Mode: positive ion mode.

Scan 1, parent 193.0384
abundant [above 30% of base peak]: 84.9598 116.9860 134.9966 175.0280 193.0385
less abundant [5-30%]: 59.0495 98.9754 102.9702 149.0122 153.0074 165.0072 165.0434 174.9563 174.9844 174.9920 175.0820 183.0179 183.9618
Probably not a sample metabolite as such: calcium adduct ion, CaC5H13O5+. Eluted at 380 s.

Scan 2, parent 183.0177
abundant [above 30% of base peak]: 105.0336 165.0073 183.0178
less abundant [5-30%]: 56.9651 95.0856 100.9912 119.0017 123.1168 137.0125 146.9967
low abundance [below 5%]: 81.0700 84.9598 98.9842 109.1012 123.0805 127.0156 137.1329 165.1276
Mass differences fit H2O to 165.0073, 2 H2O to 146.9967, CH2O2 + H2O to 119.0017. Eluted at 380 s.

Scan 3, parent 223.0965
abundant [above 30% of base peak]: 149.0235 [C8H5O3+] 177.0548 [C10H9O3+] 205.0749
less abundant [5-30%]: 133.0174 151.0278 161.0120 165.0072 177.0438 179.0228 195.0540 205.0386 213.9452 214.0336
low abundance [below 5%]: 84.9598 102.9705 127.1119 134.9968 163.0279
Tentatively Diethyl phthalate, CCOC(=O)c1ccccc1C(=O)OCC (C12H14O4, [M+H]+). Eluted at 381 s.
Ranked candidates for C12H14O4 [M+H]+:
  0.56 Diethyl phthalate, CCOC(=O)c1ccccc1C(=O)OCC
  0.44 not listed

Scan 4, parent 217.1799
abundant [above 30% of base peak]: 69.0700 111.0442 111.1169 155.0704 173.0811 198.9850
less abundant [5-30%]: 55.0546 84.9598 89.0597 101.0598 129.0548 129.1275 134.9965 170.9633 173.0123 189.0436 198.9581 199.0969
C12H25O3+; most likely C12H24O3 as [M+H]+. No structure assigned. Eluted at 381 s.

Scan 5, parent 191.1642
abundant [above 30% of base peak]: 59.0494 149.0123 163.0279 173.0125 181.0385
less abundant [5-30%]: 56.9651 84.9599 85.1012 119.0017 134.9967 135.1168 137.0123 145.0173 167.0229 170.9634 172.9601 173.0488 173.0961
Best ion formula, uncertain: C10H23O3+. A better scan would help confirm this. Eluted at 382 s.

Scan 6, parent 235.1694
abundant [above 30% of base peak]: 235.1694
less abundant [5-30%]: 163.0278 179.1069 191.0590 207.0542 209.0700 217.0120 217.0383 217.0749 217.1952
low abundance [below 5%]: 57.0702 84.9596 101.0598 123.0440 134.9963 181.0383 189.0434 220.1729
C15H23O2+; most likely C15H22O2 as [M+H]+. No structure assigned. Eluted at 383 s.

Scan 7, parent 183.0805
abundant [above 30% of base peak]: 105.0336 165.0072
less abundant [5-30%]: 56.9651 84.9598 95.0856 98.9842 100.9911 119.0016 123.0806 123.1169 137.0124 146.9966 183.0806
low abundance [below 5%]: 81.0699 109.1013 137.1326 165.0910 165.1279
The ion is C13H11O+. A better scan would help confirm this. Eluted at 383 s.

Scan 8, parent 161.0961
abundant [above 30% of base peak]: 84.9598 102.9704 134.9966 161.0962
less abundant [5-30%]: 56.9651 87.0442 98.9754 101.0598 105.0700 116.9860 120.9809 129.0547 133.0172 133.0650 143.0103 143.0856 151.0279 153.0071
The ion is C11H13O+. A better scan would help confirm this. Some main peaks are unassigned, so the spectrum may be mixed. Eluted at 383 s.

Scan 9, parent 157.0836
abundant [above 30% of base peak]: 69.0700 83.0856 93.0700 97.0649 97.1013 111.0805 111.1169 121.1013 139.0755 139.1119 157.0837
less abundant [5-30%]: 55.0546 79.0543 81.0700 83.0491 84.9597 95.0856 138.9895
C6H14NaO3+; most likely C6H14O3 as [M+Na]+. No structure assigned. Eluted at 385 s.

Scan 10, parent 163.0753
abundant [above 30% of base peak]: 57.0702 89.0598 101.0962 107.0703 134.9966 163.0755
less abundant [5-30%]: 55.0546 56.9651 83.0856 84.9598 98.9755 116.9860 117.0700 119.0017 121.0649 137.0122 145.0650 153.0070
Best ion formula, uncertain: C10H11O2+. A better scan would help confirm this. Eluted at 385 s.

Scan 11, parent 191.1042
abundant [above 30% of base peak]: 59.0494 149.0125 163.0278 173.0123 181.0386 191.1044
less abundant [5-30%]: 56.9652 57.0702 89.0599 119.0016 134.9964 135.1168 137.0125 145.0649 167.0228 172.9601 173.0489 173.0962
The ion is C10H16NaO2+. Another ion of the same compound would help confirm this. Eluted at 386 s.

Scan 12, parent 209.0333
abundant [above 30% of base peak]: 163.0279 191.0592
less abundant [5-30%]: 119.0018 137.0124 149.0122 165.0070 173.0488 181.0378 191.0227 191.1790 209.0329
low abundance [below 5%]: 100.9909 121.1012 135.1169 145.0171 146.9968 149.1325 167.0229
Likely metal adduct ion. Eluted at 386 s.

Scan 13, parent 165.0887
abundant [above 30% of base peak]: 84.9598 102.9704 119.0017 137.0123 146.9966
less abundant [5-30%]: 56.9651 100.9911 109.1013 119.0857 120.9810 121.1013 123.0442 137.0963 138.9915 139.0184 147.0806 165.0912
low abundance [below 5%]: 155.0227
Fragments with one fitting formula: 109.1013 C8H13+. Eluted at 387 s.

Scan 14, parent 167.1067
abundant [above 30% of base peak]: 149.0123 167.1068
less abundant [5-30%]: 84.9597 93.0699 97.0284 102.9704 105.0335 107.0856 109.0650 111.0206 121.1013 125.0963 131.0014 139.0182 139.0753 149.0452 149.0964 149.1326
C10H15O2+; most likely C10H14O2 as [M+H]+. No structure assigned. Eluted at 387 s.

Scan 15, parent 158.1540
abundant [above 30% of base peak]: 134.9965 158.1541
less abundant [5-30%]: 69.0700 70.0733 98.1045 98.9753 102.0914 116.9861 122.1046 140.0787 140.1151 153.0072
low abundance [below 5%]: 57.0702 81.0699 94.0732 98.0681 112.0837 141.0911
Best ion formula, uncertain: C9H20NO+. Eluted at 388 s.

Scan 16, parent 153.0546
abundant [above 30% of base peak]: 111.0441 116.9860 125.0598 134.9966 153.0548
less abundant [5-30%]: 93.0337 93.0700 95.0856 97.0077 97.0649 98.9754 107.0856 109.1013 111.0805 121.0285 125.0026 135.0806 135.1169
The ion is C8H9O3+. Eluted at 388 s.

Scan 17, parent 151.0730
abundant [above 30% of base peak]: 107.0855 [C8H11+] 109.0649 [C7H9O+] 109.1013
less abundant [5-30%]: 56.9651 81.0700 [C6H9+] 89.0597 91.0542 [C7H7+] 93.0700 [C7H9+] 95.0490 [C6H7O+] 95.0856 [C7H11+] 97.0077 105.0699 [C8H9+] 123.0805 [C8H11O+] 123.1168 132.9583 133.0077 133.1012 151.0755 [C9H11O2+ precursor]
C9H11O2+; most likely C9H10O2 as [M+H]+. No structure assigned. Eluted at 388 s.

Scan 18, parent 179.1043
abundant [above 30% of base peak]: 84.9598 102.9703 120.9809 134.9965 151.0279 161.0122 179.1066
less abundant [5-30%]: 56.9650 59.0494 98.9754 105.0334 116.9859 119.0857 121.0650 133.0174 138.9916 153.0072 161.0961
The ion is C9H16NaO2+. Another ion of the same compound would help confirm this. Some main peaks are unassigned, so the spectrum may be mixed. Eluted at 389 s.

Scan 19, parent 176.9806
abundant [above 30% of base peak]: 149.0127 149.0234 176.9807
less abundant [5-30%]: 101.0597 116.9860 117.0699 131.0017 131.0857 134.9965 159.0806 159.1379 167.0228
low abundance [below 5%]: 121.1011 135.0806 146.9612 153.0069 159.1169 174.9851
Not annotated. Eluted at 390 s.

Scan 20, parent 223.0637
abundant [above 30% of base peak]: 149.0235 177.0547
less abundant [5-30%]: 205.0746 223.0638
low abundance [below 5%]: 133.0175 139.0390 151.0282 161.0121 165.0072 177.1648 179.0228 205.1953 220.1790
Probably not a sample metabolite as such: calcium adduct ion, CaC10H15O3+. Eluted at 390 s.

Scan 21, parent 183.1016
abundant [above 30% of base peak]: 105.0336 [C7H5O+] 165.0072
less abundant [5-30%]: 56.9651 81.0700 [C6H9+] 95.0856 [C7H11+] 98.9842 100.9911 109.1013 [C8H13+] 119.0016 123.0804 [C8H11O+] 123.1170 127.0155 137.0123 137.1326 146.9968 165.0913 [C10H13O2+] 165.1275 183.1008 [C10H15O3+ precursor]
C10H15O3+; most likely C10H14O3 as [M+H]+. No structure assigned. Eluted at 390 s.

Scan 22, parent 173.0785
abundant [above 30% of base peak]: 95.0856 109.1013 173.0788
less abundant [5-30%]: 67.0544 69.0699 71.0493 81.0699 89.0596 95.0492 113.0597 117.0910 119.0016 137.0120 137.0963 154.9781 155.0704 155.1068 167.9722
C6H14NaO4+; most likely C6H14O4 as [M+Na]+. No structure assigned. Eluted at 391 s.

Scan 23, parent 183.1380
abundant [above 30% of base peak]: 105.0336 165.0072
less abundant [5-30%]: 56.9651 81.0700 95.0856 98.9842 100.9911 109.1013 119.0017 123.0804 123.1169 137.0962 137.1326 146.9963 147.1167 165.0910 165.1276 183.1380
C11H19O2+; most likely C11H18O2 as [M+H]+. No structure assigned. Some main peaks are unassigned, so the spectrum may be mixed. Eluted at 391 s.

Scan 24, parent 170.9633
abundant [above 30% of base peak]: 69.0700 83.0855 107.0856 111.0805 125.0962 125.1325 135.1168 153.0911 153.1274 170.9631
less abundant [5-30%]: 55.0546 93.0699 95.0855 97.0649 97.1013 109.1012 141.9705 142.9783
No annotation. Eluted at 392 s.

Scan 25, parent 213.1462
abundant [above 30% of base peak]: 213.1463 [C10H22NaO3+ precursor]
less abundant [5-30%]: 57.0702 [C4H9+] 69.0700 [C5H9+] 83.0855 [C6H11+] 95.0856 [C7H11+] 97.1013 [C7H13+] 107.0857 [C8H11+] 111.1169 [C8H15+] 125.0961 [C8H13O+] 135.1167 [C10H15+] 137.0964 139.0753 149.1326 151.0279 168.9939 177.1639 195.1380 195.1744
C10H22NaO3+; most likely C10H22O3 as [M+Na]+. No structure assigned. Another ion of the same compound would help confirm this. Eluted at 392 s.

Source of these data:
Acquired on: Q Exactive HF
Run type: blank
Method: positive mode LC-MS/MS, Q Exactive HF
Title: DOM Interlab-LCMS 2021 - Lab24
Keywords: InterLab Study, DOM
